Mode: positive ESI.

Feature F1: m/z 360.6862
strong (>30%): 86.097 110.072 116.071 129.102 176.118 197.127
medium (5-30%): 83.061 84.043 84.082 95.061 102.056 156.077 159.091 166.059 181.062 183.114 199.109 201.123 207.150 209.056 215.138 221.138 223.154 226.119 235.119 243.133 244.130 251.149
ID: Small ions: 116.071 C5H10NO2+, 102.056 C4H8NO2+, 95.061 C5H7N2+, 86.097 C5H12N+, 84.082 C5H10N+. Formula: undetermined. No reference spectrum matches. RT 123 s.

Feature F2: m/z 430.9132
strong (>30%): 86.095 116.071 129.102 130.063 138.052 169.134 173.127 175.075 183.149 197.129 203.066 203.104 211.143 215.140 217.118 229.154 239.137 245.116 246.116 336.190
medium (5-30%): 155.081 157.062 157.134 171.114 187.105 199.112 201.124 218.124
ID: Small ions: 116.071 C5H10NO2+, 86.095 C5H12N+. Formula: undetermined. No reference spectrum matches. RT 111 s.

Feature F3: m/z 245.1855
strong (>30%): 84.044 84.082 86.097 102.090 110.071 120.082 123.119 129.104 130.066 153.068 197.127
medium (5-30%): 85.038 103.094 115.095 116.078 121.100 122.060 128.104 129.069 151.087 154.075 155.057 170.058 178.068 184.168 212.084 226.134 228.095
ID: Likely formula C12H24N2O3 ([M+H]+, ion C12H25N2O3+). Likely class: Carboxylic acids and derivatives. This scan alone may not settle the call. RT 131 s.
Peak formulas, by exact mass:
84.044 C4H6NO+
84.082 C5H10N+
85.038 C3H5N2O+
86.097 C5H12N+
102.090 C5H12NO+
120.082 C8H10N+
121.100 C9H13+
122.060 C7H8NO+
123.119 C9H15+
129.069 C10H9+
129.104 C6H13N2O+
130.066 C9H8N+
184.168 C11H22NO+ (loss of CH3NO2)
197.127 C10H17N2O2+ (loss of C2H8O)

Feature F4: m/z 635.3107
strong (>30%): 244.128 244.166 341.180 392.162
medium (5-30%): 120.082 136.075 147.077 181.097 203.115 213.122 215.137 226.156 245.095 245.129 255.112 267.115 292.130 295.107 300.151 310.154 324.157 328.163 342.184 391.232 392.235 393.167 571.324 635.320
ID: Ranked ion formulas (unconfirmed): C39H43N2O6+ (score 0.17, explains 100%). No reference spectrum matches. RT 130 s.

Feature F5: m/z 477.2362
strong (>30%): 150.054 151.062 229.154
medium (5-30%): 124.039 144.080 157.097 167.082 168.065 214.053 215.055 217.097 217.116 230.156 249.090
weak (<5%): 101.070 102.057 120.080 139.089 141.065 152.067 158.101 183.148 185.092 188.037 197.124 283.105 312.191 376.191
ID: Likely formula C20H36N4O7S ([M+H]+, ion C20H37N4O7S+). Likely class: Polypeptides. RT 117 s.
Peak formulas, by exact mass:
101.070 C4H9N2O+
102.057 C4H8NO2+
124.039 C6H6NO2+
144.080 C10H10N+
150.054 C8H8NO2+
151.062 C6H7N4O+
157.097 C7H13N2O2+
167.082 C8H11N2O2+
168.065 C8H10NO3+
185.092 C8H13N2O3+
214.053 C9H12NO3S+
217.097 C12H13N2O2+
229.154 C11H21N2O3+
312.191 C15H26N3O4+
Structure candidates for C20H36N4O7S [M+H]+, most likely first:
CCC(C)C(NC(=O)C1CCCN1C(=O)C(CCS(C)=O)NC(=O)C(N)C(C)O)C(=O)O (in silico) 0.08
CC(C)CC(NC(=O)C1CCCN1C(=O)C(CCS(C)=O)NC(=O)C(N)C(C)O)C(=O)O (in silico) 0.03
other 0.89

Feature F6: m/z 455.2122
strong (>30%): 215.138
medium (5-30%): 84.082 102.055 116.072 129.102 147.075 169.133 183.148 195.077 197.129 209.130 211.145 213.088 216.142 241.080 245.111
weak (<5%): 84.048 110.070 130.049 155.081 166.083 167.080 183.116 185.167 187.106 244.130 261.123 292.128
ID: Likely formula C20H30N4O8 ([M+H]+, ion C20H31N4O8+). RT 123 s.
Peak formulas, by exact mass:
84.082 C5H10N+
102.055 C4H8NO2+
110.070 C5H8N3+
116.072 C5H10NO2+
129.102 C6H13N2O+
130.049 C5H8NO3+
169.133 C9H17N2O+
183.148 C10H19N2O+
185.167 C10H21N2O+
187.106 C8H15N2O3+
195.077 C9H11N2O3+
197.129 C10H17N2O2+
209.130 C11H17N2O2+
211.145 C11H19N2O2+
213.088 C9H13N2O4+
215.138 C10H19N2O3+
244.130 C10H18N3O4+
261.123 C14H17N2O3+
Structure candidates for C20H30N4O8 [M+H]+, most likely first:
CC(C)C(NC(=O)C1CCCN1C(=O)C(CCC(=O)O)NC(=O)C1CCC(=O)N1)C(=O)O (in silico) 0.16
other 0.84

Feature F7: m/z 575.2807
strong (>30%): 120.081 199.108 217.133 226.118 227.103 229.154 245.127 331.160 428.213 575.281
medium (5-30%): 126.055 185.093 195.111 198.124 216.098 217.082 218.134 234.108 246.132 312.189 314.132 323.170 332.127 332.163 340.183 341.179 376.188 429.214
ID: [M+H]+ of C27H38N6O8; probably NC(=O)CCC(NC(=O)C1CCCN1C(=O)C1CCCN1C(=O)C(N)Cc1ccccc1)C(=O)NC(CO)C(=O)O or a near isomer. Likely class: Polypeptides. RT 117 s.
Peak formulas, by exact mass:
120.081 C8H10N+
126.055 C6H8NO2+
185.093 C8H13N2O3+
198.124 C9H16N3O2+
199.108 C9H15N2O3+
216.098 C8H14N3O4+
217.133 C13H17N2O+
226.118 C10H16N3O3+
229.154 C11H21N2O3+
234.108 C8H16N3O5+
332.127 C16H18N3O5+
575.281 precursor
Structure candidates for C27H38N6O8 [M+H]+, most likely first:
NC(=O)CCC(NC(=O)C1CCCN1C(=O)C1CCCN1C(=O)C(N)Cc1ccccc1)C(=O)NC(CO)C(=O)O 0.73
other 0.27

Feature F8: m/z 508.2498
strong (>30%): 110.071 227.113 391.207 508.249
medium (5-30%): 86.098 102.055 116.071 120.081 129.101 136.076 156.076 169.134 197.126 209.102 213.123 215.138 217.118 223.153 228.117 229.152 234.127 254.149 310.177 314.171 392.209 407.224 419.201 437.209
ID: Likely formula C22H33N7O7 ([M+H]+, ion C22H34N7O7+). This scan alone may not settle the call. RT 133 s.
Peak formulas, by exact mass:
86.098 C5H12N+
102.055 C4H8NO2+
110.071 C5H8N3+
116.071 C5H10NO2+
120.081 C8H10N+
129.101 C6H13N2O+
136.076 C8H10NO+
156.076 C6H10N3O2+
169.134 C9H17N2O+
213.123 C10H17N2O3+
215.138 C10H19N2O3+
234.127 C17H16N+
391.207 C18H27N6O4+
419.201 C19H27N6O5+ (loss of C3H7NO2)
437.209 C20H29N4O7+ (loss of C2H5N3)
508.249 precursor

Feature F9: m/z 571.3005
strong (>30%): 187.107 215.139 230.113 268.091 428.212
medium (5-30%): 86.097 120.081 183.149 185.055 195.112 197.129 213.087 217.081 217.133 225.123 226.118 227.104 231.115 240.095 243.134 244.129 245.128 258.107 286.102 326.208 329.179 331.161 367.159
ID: Small ions: 86.097 C5H12N+. Formula: undetermined. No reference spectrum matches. RT 128 s.

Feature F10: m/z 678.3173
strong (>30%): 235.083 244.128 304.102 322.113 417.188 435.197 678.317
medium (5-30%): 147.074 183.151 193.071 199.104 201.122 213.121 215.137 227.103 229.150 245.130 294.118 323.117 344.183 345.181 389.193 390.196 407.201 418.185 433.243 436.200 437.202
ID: Ion formula probably C29H44N9O10+. RT 127 s.
Peak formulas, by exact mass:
183.151 C10H19N2O+
678.317 precursor

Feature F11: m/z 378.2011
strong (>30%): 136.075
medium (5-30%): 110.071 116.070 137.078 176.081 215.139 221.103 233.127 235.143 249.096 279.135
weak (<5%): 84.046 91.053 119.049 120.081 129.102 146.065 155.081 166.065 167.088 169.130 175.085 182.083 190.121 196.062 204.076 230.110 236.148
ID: [M+H]+ of C19H27N3O5; probably Tyr-Val-Pro, CC(C)C(NC(=O)C(N)Cc1ccc(O)cc1)C(=O)N1CCCC1C(=O)O or a near isomer. Likely class: Carboxylic acids and derivatives. RT 121 s.
Peak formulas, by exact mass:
91.053 C7H7+
110.071 C5H8N3+
116.070 C5H10NO2+
119.049 C8H7O+
136.075 C8H10NO+
155.081 C7H11N2O2+
176.081 C9H10N3O+
215.139 C10H19N2O3+
233.127 C13H17N2O2+
235.143 C13H19N2O2+
279.135 C14H19N2O4+ (loss of C5H9NO)
Structure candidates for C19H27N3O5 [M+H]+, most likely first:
Tyr-Val-Pro, CC(C)C(NC(=O)C(N)Cc1ccc(O)cc1)C(=O)N1CCCC1C(=O)O 0.74
other 0.26

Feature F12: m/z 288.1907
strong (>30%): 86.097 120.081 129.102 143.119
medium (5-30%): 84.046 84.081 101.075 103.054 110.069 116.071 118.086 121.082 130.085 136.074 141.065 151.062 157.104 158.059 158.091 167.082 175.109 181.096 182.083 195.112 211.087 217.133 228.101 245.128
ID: Likely formula C13H25N3O4 ([M+H]+, ion C13H26N3O4+). This scan alone may not settle the call. RT 121 s.
Peak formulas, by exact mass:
84.046 C4H6NO+
84.081 C5H10N+
86.097 C5H12N+
103.054 C8H7+
116.071 C5H10NO2+
118.086 C5H12NO2+
120.081 C8H10N+
129.102 C6H13N2O+
130.085 C6H12NO2+
136.074 C8H10NO+
141.065 C6H9N2O2+
143.119 C7H15N2O+
158.059 C10H8NO+
158.091 C6H12N3O2+
175.109 C7H15N2O3+
195.112 C10H15N2O2+ (loss of C3H11NO2)
217.133 C13H17N2O+ (loss of H9NO3)
Structure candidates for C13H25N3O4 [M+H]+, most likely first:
Leu-Gly-Val, CC(C)CC(N)C(=O)NCC(=O)NC(C(=O)O)C(C)C 0.22
Ile-Gly-Val, CCC(C)C(N)C(=O)NCC(=O)NC(C(=O)O)C(C)C 0.14
other 0.64

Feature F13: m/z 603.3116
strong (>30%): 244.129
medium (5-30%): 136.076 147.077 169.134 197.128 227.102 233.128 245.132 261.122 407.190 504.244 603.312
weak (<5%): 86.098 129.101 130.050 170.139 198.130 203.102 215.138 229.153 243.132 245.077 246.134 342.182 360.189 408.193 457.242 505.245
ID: Tentatively CC(C)C(N)C(=O)N1CCCC1C(=O)NC(Cc1ccc(O)cc1)C(=O)N1CCCC1C(=O)NC(CCC(N)=O)C(=O)O or a related isomer (C29H42N6O8, [M+H]+). Likely class: Polypeptides. This scan alone may not settle the call. RT 132 s.
Peak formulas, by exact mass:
130.050 C5H8NO3+
136.076 C8H10NO+
147.077 C5H11N2O3+
169.134 C9H17N2O+
197.128 C10H17N2O2+
233.128 C13H17N2O2+
244.129 C10H18N3O4+
504.244 C24H34N5O7+ (loss of C5H9NO)
Structure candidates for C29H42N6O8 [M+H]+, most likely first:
CC(C)C(N)C(=O)N1CCCC1C(=O)NC(Cc1ccc(O)cc1)C(=O)N1CCCC1C(=O)NC(CCC(N)=O)C(=O)O 0.70
other 0.30

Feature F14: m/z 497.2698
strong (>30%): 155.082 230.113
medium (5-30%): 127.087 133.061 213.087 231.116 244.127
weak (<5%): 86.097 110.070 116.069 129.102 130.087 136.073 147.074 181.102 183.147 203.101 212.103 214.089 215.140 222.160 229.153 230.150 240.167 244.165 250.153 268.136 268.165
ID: Tentatively CCC(C)C(NC(=O)C1CCCN1C(=O)CN)C(=O)N1CCCC1C(=O)NC(CC(N)=O)C(=O)O or a related isomer (C22H36N6O7, [M+H]+). Likely class: Polypeptides. RT 125 s.
Peak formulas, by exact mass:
86.097 C5H12N+
127.087 C6H11N2O+
133.061 C4H9N2O3+
155.082 C7H11N2O2+
215.140 C10H19N2O3+
229.153 C11H21N2O3+
230.113 C9H16N3O4+
230.150 C10H20N3O3+
244.165 C11H22N3O3+
268.136 C17H18NO2+
Structure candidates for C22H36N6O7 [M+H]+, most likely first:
CCC(C)C(NC(=O)C1CCCN1C(=O)CN)C(=O)N1CCCC1C(=O)NC(CC(N)=O)C(=O)O 0.30
CC(C)CC(NC(=O)C1CCCN1C(=O)CN)C(=O)N1CCCC1C(=O)NC(CC(N)=O)C(=O)O (in silico) 0.10
other 0.60

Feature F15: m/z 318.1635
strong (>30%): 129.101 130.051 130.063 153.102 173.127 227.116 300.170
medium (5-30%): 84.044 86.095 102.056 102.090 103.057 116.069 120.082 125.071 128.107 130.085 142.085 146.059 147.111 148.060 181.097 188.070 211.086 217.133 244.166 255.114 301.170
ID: Losses from the precursor: C2H2O3 to 244.166. Small ions: 147.111 C6H15N2O2+, 116.069 C5H10NO2+, 102.056 C4H8NO2+, 86.095 C5H12N+. Formula: undetermined. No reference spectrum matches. RT 118 s.

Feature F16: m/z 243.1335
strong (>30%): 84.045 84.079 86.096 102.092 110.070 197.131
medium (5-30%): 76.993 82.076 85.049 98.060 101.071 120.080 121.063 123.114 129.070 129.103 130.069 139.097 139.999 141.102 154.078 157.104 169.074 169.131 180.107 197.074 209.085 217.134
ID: Ion formula probably C11H19N2O4+. RT 118 s.

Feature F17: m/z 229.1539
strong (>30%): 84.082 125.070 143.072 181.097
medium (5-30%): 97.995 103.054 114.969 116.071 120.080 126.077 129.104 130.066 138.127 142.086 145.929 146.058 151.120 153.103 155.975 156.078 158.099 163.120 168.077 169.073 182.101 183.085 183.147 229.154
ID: Ion formula probably C11H21N2O3+. This scan alone may not settle the call. RT 125 s.
Peak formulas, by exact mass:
84.082 C5H10N+
103.054 C8H7+
116.071 C5H10NO2+
120.080 C8H10N+
125.070 C6H9N2O+
130.066 C9H8N+ (loss of C2H13NO3)
138.127 C9H16N+ (loss of C2H5NO3)
142.086 C7H12NO2+ (loss of C4H9NO)
153.103 C8H13N2O+ (loss of C3H8O2)
181.097 C9H13N2O2+ (loss of C2H8O)
229.154 precursor

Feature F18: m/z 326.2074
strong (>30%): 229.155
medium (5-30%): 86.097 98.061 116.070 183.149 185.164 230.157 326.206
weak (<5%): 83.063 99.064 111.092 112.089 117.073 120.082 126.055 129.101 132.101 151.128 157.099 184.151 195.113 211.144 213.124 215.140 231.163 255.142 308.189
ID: Tentatively Pro-Pro-Ile, CCC(C)C(NC(=O)C1CCCN1C(=O)C1CCCN1)C(=O)O or a related isomer (C16H27N3O4, [M+H]+). Likely class: Polypeptides. RT 114 s.
Peak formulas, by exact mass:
86.097 C5H12N+
98.061 C5H8NO+
116.070 C5H10NO2+
183.149 C10H19N2O+
185.164 C10H21N2O+
229.155 C11H21N2O3+ (loss of C5H7NO)
326.206 precursor
Structure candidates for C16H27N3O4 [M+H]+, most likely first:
Pro-Ile-Pro, CCC(C)C(NC(=O)C1CCCN1)C(=O)N1CCCC1C(=O)O 0.20
Pro-Pro-Ile, CCC(C)C(NC(=O)C1CCCN1C(=O)C1CCCN1)C(=O)O 0.11
Pro-Leu-Pro, CC(C)CC(NC(=O)C1CCCN1)C(=O)N1CCCC1C(=O)O 0.08
Pro-Pro-Leu, CC(C)CC(NC(=O)C1CCCN1C(=O)C1CCCN1)C(=O)O 0.05
other 0.56

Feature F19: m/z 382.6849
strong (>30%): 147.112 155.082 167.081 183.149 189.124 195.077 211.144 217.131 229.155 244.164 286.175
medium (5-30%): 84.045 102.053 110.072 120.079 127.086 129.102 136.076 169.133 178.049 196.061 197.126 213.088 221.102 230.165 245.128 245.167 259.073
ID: Formula: undetermined. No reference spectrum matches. RT 120 s.

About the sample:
Source given for the study: environmental samples
Acquired on: maXis
Preparation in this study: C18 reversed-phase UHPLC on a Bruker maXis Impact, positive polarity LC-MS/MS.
Setting: cave
Material: bacterial isolate
Study: Cave Bacteria Metabolic Profiling
